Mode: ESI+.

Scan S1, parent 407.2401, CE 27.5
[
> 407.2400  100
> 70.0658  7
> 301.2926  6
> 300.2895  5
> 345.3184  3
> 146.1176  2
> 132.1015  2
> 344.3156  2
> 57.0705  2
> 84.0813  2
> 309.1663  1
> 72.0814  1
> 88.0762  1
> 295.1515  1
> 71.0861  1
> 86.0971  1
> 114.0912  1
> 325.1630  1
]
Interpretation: Fragments with one fitting formula: 146.1176 C7H16NO2+, 88.0762 C4H10NO+, 86.0971 C5H12N+, 84.0813 C5H10N+, 72.0814 C4H10N+, 71.0861 C5H11+, 70.0658 C4H8N+, 57.0705 C4H9+. No formula scored well. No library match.

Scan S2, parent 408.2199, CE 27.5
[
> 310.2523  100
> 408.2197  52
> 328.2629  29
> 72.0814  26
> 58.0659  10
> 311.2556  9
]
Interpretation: C22H34NO4S+; most likely C22H33NO4S as [M+H]+. No structure assigned.
Annotated peaks: 58.0659 C3H8N+; 72.0814 C4H10N+; 310.2523 C22H32N+; 328.2629 C22H34NO+; 408.2197 C22H34NO4S+ precursor

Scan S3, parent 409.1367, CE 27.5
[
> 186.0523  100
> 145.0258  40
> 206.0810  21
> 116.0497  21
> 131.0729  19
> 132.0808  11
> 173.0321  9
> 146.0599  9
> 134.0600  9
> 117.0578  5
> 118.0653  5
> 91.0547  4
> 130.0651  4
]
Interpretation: Likely Trifloxystrobin, CON=C(C(=O)OC)c1ccccc1CON=C(C)c1cccc(C(F)(F)F)c1 (C20H19F3N2O4, [M+H]+).
Annotated peaks: 116.0497 C8H6N+; 118.0653 C8H8N+; 130.0651 C9H8N+; 131.0729 C9H9N+•; 132.0808 C9H10N+; 134.0600 C8H8NO+; 145.0258 C7H4F3+; 146.0599 C9H8NO+; 173.0321 C7H4F3N2+; 186.0523 C9H7F3N+; 206.0810 C11H12NO3+
Possible structures for C20H19F3N2O4 [M+H]+ (probability): Trifloxystrobin, CON=C(C(=O)OC)c1ccccc1CON=C(C)c1cccc(C(F)(F)F)c1: 0.79; other: 0.21

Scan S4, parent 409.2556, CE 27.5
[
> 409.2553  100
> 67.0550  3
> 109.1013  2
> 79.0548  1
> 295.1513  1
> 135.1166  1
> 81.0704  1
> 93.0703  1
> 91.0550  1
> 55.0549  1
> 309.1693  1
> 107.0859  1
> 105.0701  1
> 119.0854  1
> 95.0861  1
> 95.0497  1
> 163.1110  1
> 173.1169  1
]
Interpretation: C21H38NaO6+; most likely C21H38O6 as [M+Na]+. No structure assigned.
Annotated peaks: 55.0549 C4H7+; 67.0550 C5H7+; 79.0548 C6H7+; 81.0704 C6H9+; 91.0550 C7H7+; 93.0703 C7H9+; 95.0497 C6H7O+; 95.0861 C7H11+; 105.0701 C8H9+; 107.0859 C8H11+; 109.1013 C8H13+; 119.0854 C9H11+; 135.1166 C10H15+; 163.1110 C11H15O+; 173.1169 C9H17O3+; 295.1513 C14H24NaO5+; 409.2553 C21H38NaO6+ precursor

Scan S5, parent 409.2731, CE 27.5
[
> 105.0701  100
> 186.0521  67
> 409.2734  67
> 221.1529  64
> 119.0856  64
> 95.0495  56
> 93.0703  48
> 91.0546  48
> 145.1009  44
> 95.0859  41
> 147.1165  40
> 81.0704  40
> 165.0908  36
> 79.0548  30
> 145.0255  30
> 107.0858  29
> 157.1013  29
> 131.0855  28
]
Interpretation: C27H37O3+; most likely C27H36O3 as [M+H]+. No structure assigned.
Annotated peaks: 79.0548 C6H7+; 81.0704 C6H9+; 91.0546 C7H7+; 93.0703 C7H9+; 95.0495 C6H7O+; 95.0859 C7H11+; 105.0701 C8H9+; 107.0858 C8H11+; 119.0856 C9H11+; 131.0855 C10H11+; 145.1009 C11H13+; 147.1165 C11H15+; 157.1013 C12H13+; 165.0908 C10H13O2+; 221.1529 C14H21O2+; 409.2734 C27H37O3+ precursor
Possible structures for C27H36O3 [M+H]+ (probability): Apo-10'-violaxanthal, CC(C=CC=O)=CC=CC=C(C)C=CC=C(C)C=CC12OC1(C)CC(O)CC2(C)C: 0.23; CC(C=CC=O)=CC=CC=C(C)C=CC=C(C)C1C=C2C(C)(C)CC(O)CC2(C)O1 (in silico): 0.05; CC(=O)CCCC(C)(C)C(=O)C=CC(C)=CC=CC(C)=CC=CC=C(C)C=CC=O: 0.03; other: 0.69

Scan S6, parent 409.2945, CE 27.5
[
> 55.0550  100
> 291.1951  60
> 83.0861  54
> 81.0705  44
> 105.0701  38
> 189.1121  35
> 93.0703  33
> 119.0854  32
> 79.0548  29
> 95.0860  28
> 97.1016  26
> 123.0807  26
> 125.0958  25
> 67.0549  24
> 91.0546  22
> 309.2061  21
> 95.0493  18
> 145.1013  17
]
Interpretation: C24H41O5+; most likely C24H40O5 as [M+H]+. No structure assigned.
Annotated peaks: 55.0550 C4H7+; 67.0549 C5H7+; 79.0548 C6H7+; 81.0705 C6H9+; 83.0861 C6H11+; 91.0546 C7H7+; 93.0703 C7H9+; 95.0493 C6H7O+; 95.0860 C7H11+; 97.1016 C7H13+; 105.0701 C8H9+; 119.0854 C9H11+; 123.0807 C8H11O+; 125.0958 C8H13O+; 145.1013 C11H13+; 189.1121 C9H17O4+; 291.1951 C18H27O3+; 309.2061 C18H29O4+

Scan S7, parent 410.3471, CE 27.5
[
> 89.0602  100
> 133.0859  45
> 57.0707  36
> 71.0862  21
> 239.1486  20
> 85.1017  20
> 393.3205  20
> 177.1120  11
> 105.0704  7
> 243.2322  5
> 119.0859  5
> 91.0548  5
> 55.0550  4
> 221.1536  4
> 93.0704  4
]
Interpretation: Tentatively 2-[2-[2-[2-(2-undecoxyethoxy)ethoxy]ethoxy]ethoxy]ethanol, CCCCCCCCCCCOCCOCCOCCOCCOCCO or a related isomer (C21H44O6, [M+NH4]+). Class: Organooxygen compounds.
Annotated peaks: 55.0550 C4H7+; 57.0707 C4H9+; 71.0862 C5H11+; 85.1017 C6H13+; 91.0548 C7H7+; 93.0704 C7H9+; 105.0704 C8H9+; 119.0859 C9H11+; 221.1536 C14H21O2+; 239.1486 C10H23O6+; 393.3205 C21H45O6+
Possible structures for C21H44O6 [M+NH4]+ (probability): 2-[2-[2-[2-(2-undecoxyethoxy)ethoxy]ethoxy]ethoxy]ethanol, CCCCCCCCCCCOCCOCCOCCOCCOCCO: 0.55; CC(C)CCCCCCCCOCCOCCOCCOCCOCCO: 0.06; CCCCCCCC(C)CCOCCOCCOCCOCCOCCO: 0.05; CCC(C)CCCCCCCOCCOCCOCCOCCOCCO: 0.05; other: 0.29

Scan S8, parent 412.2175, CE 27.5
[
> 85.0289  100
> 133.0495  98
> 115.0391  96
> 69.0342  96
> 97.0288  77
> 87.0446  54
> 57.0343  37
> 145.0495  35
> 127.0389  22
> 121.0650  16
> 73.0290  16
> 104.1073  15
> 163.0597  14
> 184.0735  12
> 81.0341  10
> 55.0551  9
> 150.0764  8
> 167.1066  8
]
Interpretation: Tentatively CC(C)=CCCOC1OC(COC2OCC(O)(CO)C2O)C(O)C(O)C1O or a related isomer (C17H30O10, [M+NH4]+). Class: Fatty Acyls.
Annotated peaks: 55.0551 C4H7+; 57.0343 C3H5O+; 69.0342 C4H5O+; 73.0290 C3H5O2+; 81.0341 C5H5O+; 85.0289 C4H5O2+; 87.0446 C4H7O2+; 97.0288 C5H5O2+; 115.0391 C5H7O3+; 121.0650 C8H9O+; 127.0389 C6H7O3+; 133.0495 C5H9O4+; 145.0495 C6H9O4+; 150.0764 C5H12NO4+; 163.0597 C6H11O5+; 167.1066 C10H15O2+; 184.0735 C9H12O4+•

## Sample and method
Source given for the study: Aconitum carmichaelii
Acquired on: Q Exactive
Dataset: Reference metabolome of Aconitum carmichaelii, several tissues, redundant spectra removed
